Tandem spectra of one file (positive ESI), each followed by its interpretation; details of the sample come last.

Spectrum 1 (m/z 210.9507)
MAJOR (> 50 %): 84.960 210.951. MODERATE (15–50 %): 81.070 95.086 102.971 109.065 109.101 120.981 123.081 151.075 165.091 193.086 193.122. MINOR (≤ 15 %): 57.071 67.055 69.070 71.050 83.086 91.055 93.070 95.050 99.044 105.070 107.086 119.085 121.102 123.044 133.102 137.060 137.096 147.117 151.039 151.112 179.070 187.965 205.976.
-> No annotation. RT = 98 s

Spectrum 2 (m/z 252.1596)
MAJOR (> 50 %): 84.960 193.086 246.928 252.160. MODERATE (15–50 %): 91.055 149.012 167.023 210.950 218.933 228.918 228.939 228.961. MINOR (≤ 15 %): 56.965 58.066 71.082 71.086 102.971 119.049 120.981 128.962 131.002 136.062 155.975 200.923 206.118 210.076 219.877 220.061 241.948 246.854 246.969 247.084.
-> Ion formula C14H22NO3+; adduct and structure open. A better scan would help confirm this. Much of the strong signal is not assigned to this ion. RT = 44 s

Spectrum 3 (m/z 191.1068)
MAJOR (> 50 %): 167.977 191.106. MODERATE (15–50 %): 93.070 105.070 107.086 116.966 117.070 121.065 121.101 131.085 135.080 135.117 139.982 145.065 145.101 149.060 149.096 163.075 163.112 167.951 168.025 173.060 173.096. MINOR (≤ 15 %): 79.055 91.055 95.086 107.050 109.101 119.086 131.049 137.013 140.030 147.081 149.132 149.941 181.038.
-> Ion formula C12H15O2+; adduct and structure open. RT = 128 s

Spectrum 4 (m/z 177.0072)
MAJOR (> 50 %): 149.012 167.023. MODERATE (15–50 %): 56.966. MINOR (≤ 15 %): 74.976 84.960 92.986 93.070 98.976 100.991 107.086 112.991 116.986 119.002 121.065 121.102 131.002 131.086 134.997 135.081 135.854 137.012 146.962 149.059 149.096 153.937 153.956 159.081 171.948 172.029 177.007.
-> Reads as metal adduct ion. RT = 40 s

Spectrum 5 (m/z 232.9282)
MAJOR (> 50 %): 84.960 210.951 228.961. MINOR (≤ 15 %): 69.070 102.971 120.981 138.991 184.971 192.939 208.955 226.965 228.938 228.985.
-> Reads as inorganic or metal-containing ion. RT = 163 s

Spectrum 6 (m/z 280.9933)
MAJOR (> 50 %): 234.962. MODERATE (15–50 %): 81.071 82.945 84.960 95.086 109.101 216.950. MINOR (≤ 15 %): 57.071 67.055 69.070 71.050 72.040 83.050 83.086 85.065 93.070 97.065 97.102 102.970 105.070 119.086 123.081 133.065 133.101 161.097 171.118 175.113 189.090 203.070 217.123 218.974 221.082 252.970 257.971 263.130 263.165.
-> Reads as inorganic or metal-containing ion. RT = 176 s

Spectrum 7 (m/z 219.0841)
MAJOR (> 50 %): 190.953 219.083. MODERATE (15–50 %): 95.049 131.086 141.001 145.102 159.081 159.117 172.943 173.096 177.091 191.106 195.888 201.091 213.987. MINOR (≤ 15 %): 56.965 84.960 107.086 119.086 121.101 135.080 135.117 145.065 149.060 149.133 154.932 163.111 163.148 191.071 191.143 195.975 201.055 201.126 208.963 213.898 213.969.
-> By mass alone: 159.117 C12H15+, 159.081 C11H11O+, 145.102 C11H13+, 131.086 C10H11+, 121.101 C9H13+, 119.086 C9H11+, 107.086 C8H11+, 95.049 C6H7O+. RT = 53 s

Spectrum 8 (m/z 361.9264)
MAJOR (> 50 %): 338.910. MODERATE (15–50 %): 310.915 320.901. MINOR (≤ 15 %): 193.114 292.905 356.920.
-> Reads as inorganic or metal-containing ion. RT = 193 s

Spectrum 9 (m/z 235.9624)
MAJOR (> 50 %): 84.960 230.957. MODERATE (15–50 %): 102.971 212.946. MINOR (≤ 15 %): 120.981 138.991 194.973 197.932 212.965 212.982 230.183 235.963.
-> Reads as inorganic or metal-containing ion. RT = 149 s

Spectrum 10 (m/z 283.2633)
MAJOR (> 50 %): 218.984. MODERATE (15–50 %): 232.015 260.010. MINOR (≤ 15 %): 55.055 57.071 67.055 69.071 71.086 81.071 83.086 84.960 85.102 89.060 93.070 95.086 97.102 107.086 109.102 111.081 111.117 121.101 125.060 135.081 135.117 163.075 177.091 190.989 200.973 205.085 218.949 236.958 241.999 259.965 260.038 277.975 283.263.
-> Tentative composition C18H35O2+. The call may need more than this one scan. Much of the strong signal is not assigned to this ion. RT = 34 s

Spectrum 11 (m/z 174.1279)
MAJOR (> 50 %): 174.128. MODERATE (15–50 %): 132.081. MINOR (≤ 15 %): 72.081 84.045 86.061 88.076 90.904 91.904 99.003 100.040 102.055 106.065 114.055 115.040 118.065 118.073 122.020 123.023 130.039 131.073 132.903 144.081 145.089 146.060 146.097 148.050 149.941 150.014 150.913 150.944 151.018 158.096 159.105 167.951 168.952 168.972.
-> Likely formula C12H15N ([M+H]+, ion C12H16N+). RT = 179 s

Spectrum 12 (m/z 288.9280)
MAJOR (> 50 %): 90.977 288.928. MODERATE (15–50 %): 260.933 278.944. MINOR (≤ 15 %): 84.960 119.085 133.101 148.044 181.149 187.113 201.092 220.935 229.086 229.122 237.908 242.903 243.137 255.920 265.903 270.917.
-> Reads as inorganic or metal-containing ion. RT = 63 s

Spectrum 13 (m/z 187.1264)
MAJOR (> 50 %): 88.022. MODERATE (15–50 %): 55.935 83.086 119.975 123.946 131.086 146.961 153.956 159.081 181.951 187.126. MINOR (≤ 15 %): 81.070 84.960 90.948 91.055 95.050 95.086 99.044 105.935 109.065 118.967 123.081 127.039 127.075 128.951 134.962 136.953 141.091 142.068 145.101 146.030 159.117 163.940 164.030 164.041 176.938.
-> Tentative composition C9H19N2S+. The call may need more than this one scan. Much of the strong signal is not assigned to this ion. RT = 168 s

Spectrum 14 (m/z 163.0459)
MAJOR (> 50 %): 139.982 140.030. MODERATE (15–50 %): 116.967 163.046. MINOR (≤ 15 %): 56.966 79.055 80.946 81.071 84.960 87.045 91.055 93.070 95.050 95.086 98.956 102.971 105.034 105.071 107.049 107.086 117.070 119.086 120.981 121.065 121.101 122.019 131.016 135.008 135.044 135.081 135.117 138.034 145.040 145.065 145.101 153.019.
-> By mass alone: 117.070 C9H9+. RT = 112 s

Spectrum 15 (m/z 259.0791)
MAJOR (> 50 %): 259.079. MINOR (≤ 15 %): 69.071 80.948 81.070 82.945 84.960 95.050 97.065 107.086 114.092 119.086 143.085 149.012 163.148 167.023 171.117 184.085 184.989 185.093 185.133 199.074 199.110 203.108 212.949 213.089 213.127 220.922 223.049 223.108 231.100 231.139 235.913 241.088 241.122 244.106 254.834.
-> By mass alone: 119.086 C9H11+, 107.086 C8H11+, 97.065 C6H9O+, 81.070 C6H9+, 69.071 C5H9+. RT = 42 s

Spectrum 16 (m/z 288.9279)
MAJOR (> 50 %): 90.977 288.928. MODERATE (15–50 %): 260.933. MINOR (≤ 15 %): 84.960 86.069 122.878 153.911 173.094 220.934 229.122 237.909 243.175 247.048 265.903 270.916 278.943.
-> Reads as inorganic or metal-containing ion. RT = 137 s

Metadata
Run type: blank
Method: laboratory 7
Study: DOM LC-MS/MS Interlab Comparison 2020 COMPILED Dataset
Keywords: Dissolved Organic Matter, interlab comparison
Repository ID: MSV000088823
